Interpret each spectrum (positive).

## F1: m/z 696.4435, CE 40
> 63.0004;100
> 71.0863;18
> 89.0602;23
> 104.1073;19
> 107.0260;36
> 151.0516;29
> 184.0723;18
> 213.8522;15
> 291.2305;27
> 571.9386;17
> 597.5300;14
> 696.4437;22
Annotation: [M+NH4]+ of C35H63ClO10; best candidate, uncertain: CCCCCCCCCc1ccc(OCCOCCOCCOCCOCCOCCOCCOCCOCCOCCCl)cc1. Estimated probability 0.61. Observed at 1.3 min.
Candidates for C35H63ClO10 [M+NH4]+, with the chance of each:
CCCCCCCCCc1ccc(OCCOCCOCCOCCOCCOCCOCCOCCOCCOCCCl)cc1 (61%)
other (39%)
Annotated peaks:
696.4437 C35H67ClNO10+ precursor
151.0516 C6H12ClO2+
107.0260 C4H8ClO+
71.0863 C5H11+
63.0004 C2H4Cl+

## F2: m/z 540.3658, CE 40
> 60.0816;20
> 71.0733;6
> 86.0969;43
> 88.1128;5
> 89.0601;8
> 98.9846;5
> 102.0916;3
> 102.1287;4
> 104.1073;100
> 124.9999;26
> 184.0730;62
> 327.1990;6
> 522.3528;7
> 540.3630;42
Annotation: Likely formula C26H54NO8P ([M+H]+, ion C26H55NO8P+). Class: Glycerophospholipids. Estimated probability 0.95. Observed at 1.4 min.
Annotated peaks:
540.3630 C26H55NO8P+ precursor
184.0730 C5H15NO4P+
124.9999 C2H6O4P+
104.1073 C5H14NO+
98.9846 H4O4P+
89.0601 C4H9O2+
88.1128 C5H14N+
86.0969 C5H12N+
60.0816 C3H10N+

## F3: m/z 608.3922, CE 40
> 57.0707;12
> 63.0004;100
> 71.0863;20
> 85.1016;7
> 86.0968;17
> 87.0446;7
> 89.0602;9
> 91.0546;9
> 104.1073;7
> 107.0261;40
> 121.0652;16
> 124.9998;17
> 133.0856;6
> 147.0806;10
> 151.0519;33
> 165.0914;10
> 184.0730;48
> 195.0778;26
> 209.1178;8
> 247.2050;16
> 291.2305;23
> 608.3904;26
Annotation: Tentative formulas, best first: C30H59NO9P+, score 0.66. Top candidate: [M+H]+ of C30H58NO9P. If C30H59NO9P+: assigned ions: 247.2050 C17H27O+, 209.1178 C12H17O3+, 195.0778 C7H16O4P+, 184.0730 C5H15NO4P+, 165.0914 C10H13O2+, 151.0519 C5H12O3P+, 147.0806 C10H11O+, 133.0856 C6H13O3+, 124.9998 C2H6O4P+, 121.0652 C8H9O+, 104.1073 C5H14NO+, 91.0546 C7H7+, 89.0602 C4H9O2+, 87.0446 C4H7O2+, 86.0968 C5H12N+, 85.1016 C6H13+, 71.0863 C5H11+, 57.0707 C4H9+. Observed at 1.4 min.

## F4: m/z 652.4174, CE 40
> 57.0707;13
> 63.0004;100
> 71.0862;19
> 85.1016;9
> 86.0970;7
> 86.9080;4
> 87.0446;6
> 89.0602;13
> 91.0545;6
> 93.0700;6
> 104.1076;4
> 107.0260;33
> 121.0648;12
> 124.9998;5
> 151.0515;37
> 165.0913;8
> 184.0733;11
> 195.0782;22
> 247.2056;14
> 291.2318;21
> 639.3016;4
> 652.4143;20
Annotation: [M+NH4]+ of C33H59ClO9; best candidate, uncertain: CCCCCCCCCc1ccc(OCCOCCOCCOCCOCCOCCOCCOCCOCCCl)cc1. Estimated probability 0.64. Observed at 1.3 min.
Candidates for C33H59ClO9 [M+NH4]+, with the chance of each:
CCCCCCCCCc1ccc(OCCOCCOCCOCCOCCOCCOCCOCCOCCCl)cc1 (64%)
other (36%)
Annotated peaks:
652.4143 C33H63ClNO9+ precursor
291.2318 C19H31O2+
247.2056 C17H27O+
195.0782 C8H16ClO3+
184.0733 C6H15ClNO3+
165.0913 C10H13O2+
151.0515 C6H12ClO2+
124.9998 C3H6ClO3+
121.0648 C8H9O+
107.0260 C4H8ClO+
93.0700 C7H9+
91.0545 C7H7+
87.0446 C4H7O2+
85.1016 C6H13+
71.0862 C5H11+
63.0004 C2H4Cl+
57.0707 C4H9+

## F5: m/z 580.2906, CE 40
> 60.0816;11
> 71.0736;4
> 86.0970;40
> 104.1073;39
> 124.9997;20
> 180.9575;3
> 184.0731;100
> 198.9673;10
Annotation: Fragments with one fitting formula: 104.1073 C5H14NO+, 86.0970 C5H12N+, 60.0816 C3H10N+. The spectrum may be mixed. Observed at 1.3 min.

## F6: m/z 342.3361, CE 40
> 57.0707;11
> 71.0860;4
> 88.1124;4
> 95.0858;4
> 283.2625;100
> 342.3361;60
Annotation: [M]+ of C21H44NO2; probably hexadecanoylcholine, CCCCCCCCCCCCCCCC(=O)OCC[N+](C)(C)C or a near isomer. Class: Organonitrogen compounds. Estimated probability 0.71. Observed at 1.4 min.
Candidates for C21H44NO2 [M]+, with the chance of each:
hexadecanoylcholine, CCCCCCCCCCCCCCCC(=O)OCC[N+](C)(C)C (71%)
other (29%)
Annotated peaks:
342.3361 C21H44NO2+ precursor
283.2625 C18H35O2+ (loss of C3H9N)
88.1124 C5H14N+
71.0860 C5H11+
57.0707 C4H9+

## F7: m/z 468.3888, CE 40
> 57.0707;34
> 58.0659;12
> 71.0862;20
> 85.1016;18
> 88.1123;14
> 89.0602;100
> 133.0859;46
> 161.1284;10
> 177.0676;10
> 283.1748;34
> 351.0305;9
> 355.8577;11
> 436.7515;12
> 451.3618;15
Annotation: Tentatively Hexaethylene glycol monododecyl ether, CCCCCCCCCCCCOCCOCCOCCOCCOCCOCCO or a related isomer (C24H50O7, [M+NH4]+). Class: Organooxygen compounds. Estimated probability 0.53. Observed at 1.3 min.
Candidates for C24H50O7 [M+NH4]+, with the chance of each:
Hexaethylene glycol monododecyl ether, CCCCCCCCCCCCOCCOCCOCCOCCOCCOCCO (53%)
other (47%)
Annotated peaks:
451.3618 C24H51O7+ (loss of NH3)
283.1748 C12H27O7+
85.1016 C6H13+
71.0862 C5H11+
57.0707 C4H9+

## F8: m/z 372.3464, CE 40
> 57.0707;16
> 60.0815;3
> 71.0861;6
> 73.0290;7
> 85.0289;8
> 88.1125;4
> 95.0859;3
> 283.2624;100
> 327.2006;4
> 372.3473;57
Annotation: Tentatively 2-hexadecanoyloxyethyl-(2-hydroxyethyl)-dimethylazanium, CCCCCCCCCCCCCCCC(=O)OCC[N+](C)(C)CCO or a related isomer (C22H46NO3, [M]+). Estimated probability 0.70. Observed at 1.3 min.
Candidates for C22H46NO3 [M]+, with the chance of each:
2-hexadecanoyloxyethyl-(2-hydroxyethyl)-dimethylazanium, CCCCCCCCCCCCCCCC(=O)OCC[N+](C)(C)CCO (70%)
other (30%)
Annotated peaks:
372.3473 C22H46NO3+ precursor
283.2624 C18H35O2+ (loss of C4H11NO)
88.1125 C5H14N+
85.0289 C4H5O2+
73.0290 C3H5O2+
71.0861 C5H11+
57.0707 C4H9+

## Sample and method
Species: Mus musculus
Mass spectrometer: Thermo Q Exactive Plus Orbitrap
Study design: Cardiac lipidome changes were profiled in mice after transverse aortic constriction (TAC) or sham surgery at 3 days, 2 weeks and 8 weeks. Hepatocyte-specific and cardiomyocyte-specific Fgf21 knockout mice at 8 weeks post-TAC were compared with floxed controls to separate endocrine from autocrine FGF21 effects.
Treatment: transverse aortic constriction
Material: heart
Time: 3 days post-surgery
Genotype: Fgf21 floxed control (wild type)
Method: positive ion mode, reversed phase C18
Study: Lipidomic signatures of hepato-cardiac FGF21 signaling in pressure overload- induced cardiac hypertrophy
